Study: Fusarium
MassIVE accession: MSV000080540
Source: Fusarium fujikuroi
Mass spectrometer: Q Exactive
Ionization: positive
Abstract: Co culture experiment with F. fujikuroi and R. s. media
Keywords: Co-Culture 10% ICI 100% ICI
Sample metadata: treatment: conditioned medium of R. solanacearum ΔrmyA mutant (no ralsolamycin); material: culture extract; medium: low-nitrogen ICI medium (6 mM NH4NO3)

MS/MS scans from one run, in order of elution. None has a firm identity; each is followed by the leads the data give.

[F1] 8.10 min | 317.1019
73.0658;16 C4H9O+
101.0605;10 C5H9O2+
105.0704;8 C8H9+
111.0445;8 C6H7O2+
153.0547;32 C8H9O3+
217.0502;14 C12H9O4+
217.0855;12
225.1119;12
241.0496;21 C14H9O4+ loss of C3H8O2
245.0445;21 C13H9O5+ loss of C4H8O
253.1951;12
271.2057;35
272.2089;8
273.0757;65 C15H13O5+ loss of C2H4O
274.0788;11
297.0395;12
299.2009;10
317.1023;100 C17H17O6+ precursor
Interpretation: C17H17O6+; most likely C17H16O6 as [M+H]+. No structure assigned.

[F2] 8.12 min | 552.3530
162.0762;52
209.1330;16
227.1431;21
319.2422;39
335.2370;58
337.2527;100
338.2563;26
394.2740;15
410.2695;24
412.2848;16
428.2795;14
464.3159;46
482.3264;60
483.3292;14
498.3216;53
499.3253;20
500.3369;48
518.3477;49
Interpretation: C30H50NO8+; most likely C30H49NO8 as [M+H]+. No structure assigned.

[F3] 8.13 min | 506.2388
159.0289;68 C6H7O5+
185.1330;54 C14H17+
209.1179;40 C12H17O3+
211.1126;76 C15H15O+
213.1277;100 C15H17O+
239.1070;65 C16H15O2+
241.1227;71 C16H17O2+
260.0769;42 C10H14NO7+
271.1330;36 C17H19O3+
281.1170;33 C18H17O3+
288.1376;35 C17H20O4+•
306.1490;42
318.1492;65
334.1429;32 C18H22O6+•
335.2365;42
336.1593;79 C18H24O6+•
346.1437;36 C19H22O6+•
364.1541;53 C19H24O7+•
Interpretation: C26H36NO9+; most likely C26H35NO9 as [M+H]+. No structure assigned. A better scan would help confirm this.
